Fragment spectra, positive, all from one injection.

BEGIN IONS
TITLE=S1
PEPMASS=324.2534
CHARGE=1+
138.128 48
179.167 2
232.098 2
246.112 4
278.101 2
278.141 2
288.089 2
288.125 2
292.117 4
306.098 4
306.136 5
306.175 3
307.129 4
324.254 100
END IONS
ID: Tentative composition C19H34NO3+. A better scan would help confirm this. Confidence 0.70. Elutes at 194 s.
Peak assignments: 324.254 = C19H34NO3+ (precursor); 138.128 = C9H16N+

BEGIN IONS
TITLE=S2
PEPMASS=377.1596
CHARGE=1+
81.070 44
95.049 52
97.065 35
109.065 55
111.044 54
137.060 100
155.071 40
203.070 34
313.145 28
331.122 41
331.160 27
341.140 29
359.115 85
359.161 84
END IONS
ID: C20H25O7+; most likely C20H24O7 as [M+H]+. No structure assigned. Confidence 0.83. Elutes at 197 s.
Peak assignments: 203.070 = C12H11O3+; 155.071 = C8H11O3+; 137.060 = C8H9O2+; 111.044 = C6H7O2+; 109.065 = C7H9O+; 97.065 = C6H9O+; 95.049 = C6H7O+; 81.070 = C6H9+
Ranked candidates for C20H24O7 [M+H]+: 15% 5alpha-Hydroxytriptolide, CC(C)C12OC1C1OC13C1(OC1CC1(O)C4=C(CCC13C)C(=O)OC4)C2O; 7% CC(C)C12OC1C(O)C1(O)C3(C)CCC4=C(COC4=O)C3CC3OC31C2=O; 4% C=C(C)C1CC2OC(O)(C(C)=CC(=O)C=C(C)CC3OC(=O)C24OC34)C1O; 74% none of these

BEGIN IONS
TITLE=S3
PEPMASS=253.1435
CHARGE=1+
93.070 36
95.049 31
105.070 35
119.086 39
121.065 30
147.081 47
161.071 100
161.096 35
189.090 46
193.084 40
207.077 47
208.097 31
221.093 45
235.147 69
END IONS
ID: Tentative composition C14H21O4+. Confidence 0.57. Elutes at 200 s.
Peak assignments: 161.096 = C11H13O+; 147.081 = C10H11O+; 121.065 = C8H9O+; 119.086 = C9H11+; 105.070 = C8H9+; 95.049 = C6H7O+; 93.070 = C7H9+

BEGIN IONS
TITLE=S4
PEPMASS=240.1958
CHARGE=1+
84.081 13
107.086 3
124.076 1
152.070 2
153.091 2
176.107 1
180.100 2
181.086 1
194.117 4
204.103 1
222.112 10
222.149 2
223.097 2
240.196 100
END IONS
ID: Tentative composition C14H26NO2+. A better scan would help confirm this. Elutes at 244 s.

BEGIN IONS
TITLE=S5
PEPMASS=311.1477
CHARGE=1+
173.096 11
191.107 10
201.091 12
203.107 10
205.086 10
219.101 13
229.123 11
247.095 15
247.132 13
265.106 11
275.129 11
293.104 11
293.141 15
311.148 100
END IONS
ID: C14H24NaO6+; most likely C14H24O6 as [M+Na]+. No structure assigned. A better scan would help confirm this. Confidence 0.78. Elutes at 257 s.
Peak assignments: 311.148 = C14H24NaO6+ (precursor); 265.106 = C12H18NaO5+; 219.101 = C13H15O3+; 205.086 = C12H13O3+; 203.107 = C13H15O2+; 201.091 = C13H13O2+; 191.107 = C12H15O2+; 173.096 = C12H13O+

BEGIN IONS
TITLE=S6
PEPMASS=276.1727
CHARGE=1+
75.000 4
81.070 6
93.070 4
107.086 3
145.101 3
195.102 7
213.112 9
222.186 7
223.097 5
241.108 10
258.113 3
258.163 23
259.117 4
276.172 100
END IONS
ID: Neutral losses: H2O to 258.163. Fragments with one fitting formula: 107.086 C8H11+, 93.070 C7H9+, 81.070 C6H9+. Elutes at 267 s.

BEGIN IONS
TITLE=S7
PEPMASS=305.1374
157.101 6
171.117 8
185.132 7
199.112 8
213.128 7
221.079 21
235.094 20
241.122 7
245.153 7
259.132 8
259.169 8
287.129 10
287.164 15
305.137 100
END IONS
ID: Tentative composition C15H22NaO5+. Confidence 0.77. Elutes at 344 s.
Peak assignments: 305.137 = C15H22NaO5+ (precursor); 235.094 = C11H16NaO4+; 221.079 = C10H14NaO4+; 213.128 = C15H17O+; 199.112 = C14H15O+; 185.132 = C14H17+; 171.117 = C13H15+; 157.101 = C12H13+

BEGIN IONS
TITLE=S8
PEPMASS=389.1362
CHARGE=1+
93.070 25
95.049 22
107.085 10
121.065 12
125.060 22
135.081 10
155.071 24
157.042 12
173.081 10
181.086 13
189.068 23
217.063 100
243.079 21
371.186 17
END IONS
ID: Neutral losses: C6H10O4 to 243.079. Tentative formulas, best first: C17H26O8P+ (score 0.70, explains 84%). The first would be C17H25O8P as [M+H]+. If C17H26O8P+: peaks explained: 243.079 C11H16O4P+, 217.063 C9H14O4P+, 189.068 C8H14O3P+, 181.086 C10H13O3+, 173.081 C8H13O4+, 155.071 C8H11O3+, 135.081 C9H11O+, 125.060 C7H9O2+, 121.065 C8H9O+, 107.085 C8H11+, 95.049 C6H7O+, 93.070 C7H9+. Elutes at 404 s.

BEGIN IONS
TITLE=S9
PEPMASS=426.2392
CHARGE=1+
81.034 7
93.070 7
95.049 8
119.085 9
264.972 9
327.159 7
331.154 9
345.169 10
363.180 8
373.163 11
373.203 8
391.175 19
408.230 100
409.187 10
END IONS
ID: Tentative formulas, best first: C22H37NO5P+ (score 0.57, explains 70%). The first would be C22H36NO5P as [M+H]+. If C22H37NO5P+: peaks explained: 408.230 C22H35NO4P+, 119.085 C9H11+, 95.049 C6H7O+, 93.070 C7H9+, 81.034 C5H5O+. Elutes at 407 s.

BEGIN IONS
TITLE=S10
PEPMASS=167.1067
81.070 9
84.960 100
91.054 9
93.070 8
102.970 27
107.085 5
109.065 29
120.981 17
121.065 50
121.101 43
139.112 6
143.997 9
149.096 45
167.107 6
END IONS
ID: Ion formula C10H15O2+; adduct and structure open. Confidence 1.00. Elutes at 430 s.
Peak assignments: 167.107 = C10H15O2+ (precursor); 149.096 = C10H13O+; 139.112 = C9H15O+; 121.065 = C8H9O+; 109.065 = C7H9O+; 107.085 = C8H11+; 93.070 = C7H9+; 91.054 = C7H7+; 81.070 = C6H9+

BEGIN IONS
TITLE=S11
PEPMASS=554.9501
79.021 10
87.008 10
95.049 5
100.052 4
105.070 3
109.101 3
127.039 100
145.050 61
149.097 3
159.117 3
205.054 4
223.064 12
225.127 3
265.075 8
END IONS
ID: Fragments with one fitting formula: 145.050 C6H9O4+, 127.039 C6H7O3+, 95.049 C6H7O+, 87.008 C3H3O3+. Elutes at 463 s.

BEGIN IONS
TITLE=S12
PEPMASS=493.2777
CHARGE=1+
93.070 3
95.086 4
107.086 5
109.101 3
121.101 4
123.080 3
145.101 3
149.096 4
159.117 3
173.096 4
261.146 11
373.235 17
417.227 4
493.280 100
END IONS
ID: Tentative composition C25H42NaO8+. Confidence 0.61. Elutes at 473 s.
Peak assignments: 493.280 = C25H42NaO8+ (precursor); 373.235 = C21H34NaO4+; 261.146 = C14H22NaO3+; 173.096 = C12H13O+; 159.117 = C12H15+; 149.096 = C10H13O+; 123.080 = C8H11O+; 109.101 = C8H13+; 107.086 = C8H11+; 95.086 = C7H11+; 93.070 = C7H9+

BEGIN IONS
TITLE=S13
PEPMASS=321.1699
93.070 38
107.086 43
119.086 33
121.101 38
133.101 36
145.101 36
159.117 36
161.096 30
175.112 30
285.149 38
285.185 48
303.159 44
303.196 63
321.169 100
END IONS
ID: C18H25O5+; most likely C18H24O5 as [M+H]+. No structure assigned. Confidence 0.80. Elutes at 487 s.
Peak assignments: 321.169 = C18H25O5+ (precursor); 303.159 = C18H23O4+; 285.149 = C18H21O3+; 175.112 = C12H15O+; 161.096 = C11H13O+; 159.117 = C12H15+; 119.086 = C9H11+; 107.086 = C8H11+; 93.070 = C7H9+

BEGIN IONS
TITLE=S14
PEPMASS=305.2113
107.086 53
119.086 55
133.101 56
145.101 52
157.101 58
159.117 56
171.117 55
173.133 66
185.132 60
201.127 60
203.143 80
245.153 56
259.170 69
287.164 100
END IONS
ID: Ion formula C19H29O3+; adduct and structure open. Confidence 1.00. Elutes at 495 s.
Peak assignments: 259.170 = C17H23O2+; 245.153 = C16H21O2+; 203.143 = C14H19O+; 201.127 = C14H17O+; 185.132 = C14H17+; 173.133 = C13H17+; 171.117 = C13H15+; 159.117 = C12H15+; 157.101 = C12H13+; 119.086 = C9H11+; 107.086 = C8H11+

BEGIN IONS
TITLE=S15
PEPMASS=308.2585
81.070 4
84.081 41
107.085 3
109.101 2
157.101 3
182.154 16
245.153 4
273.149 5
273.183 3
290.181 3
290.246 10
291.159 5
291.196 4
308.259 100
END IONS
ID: C19H34NO2+; most likely C19H33NO2 as [M+H]+. No structure assigned. Confidence 0.85. Elutes at 532 s.
Peak assignments: 308.259 = C19H34NO2+ (precursor); 182.154 = C11H20NO+; 157.101 = C12H13+; 109.101 = C8H13+; 107.085 = C8H11+; 84.081 = C5H10N+; 81.070 = C6H9+

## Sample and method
Source given for the study: environmental samples
Mass spectrometer: Q Exactive
Material: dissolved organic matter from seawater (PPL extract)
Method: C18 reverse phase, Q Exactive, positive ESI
Extract: solid phase extraction (PPL), methanol
Dataset: Lab ETNP 2017 and 2018
